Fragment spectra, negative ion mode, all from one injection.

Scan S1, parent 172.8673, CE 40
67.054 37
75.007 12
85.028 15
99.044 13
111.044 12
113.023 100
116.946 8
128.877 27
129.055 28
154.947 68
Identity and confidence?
Not annotated. The spectrum may be mixed. Retention time: 3.2 min.

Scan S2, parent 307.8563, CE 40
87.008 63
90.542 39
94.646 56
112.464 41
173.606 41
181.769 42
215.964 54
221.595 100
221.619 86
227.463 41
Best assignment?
Ion formula probably C7H4Br2NO3-. Much of the strong signal is not assigned to this ion. The spectrum may be mixed. Retention time: 3.5 min.

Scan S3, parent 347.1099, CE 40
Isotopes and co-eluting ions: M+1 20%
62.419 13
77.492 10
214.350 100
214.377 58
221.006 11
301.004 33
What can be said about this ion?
Ion formula probably C13H19N2O9-. This ion alone may not settle the call. Much of the strong signal is not assigned to this ion. Retention time: 3.2 min.

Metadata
Species: Triticum aestivum
Instrument: Thermo Q Exactive HF-X Orbitrap
Extract: 80% methanol
Material: grain
Method: negative polarity, C18
Strain: Zhengmai 7698
Run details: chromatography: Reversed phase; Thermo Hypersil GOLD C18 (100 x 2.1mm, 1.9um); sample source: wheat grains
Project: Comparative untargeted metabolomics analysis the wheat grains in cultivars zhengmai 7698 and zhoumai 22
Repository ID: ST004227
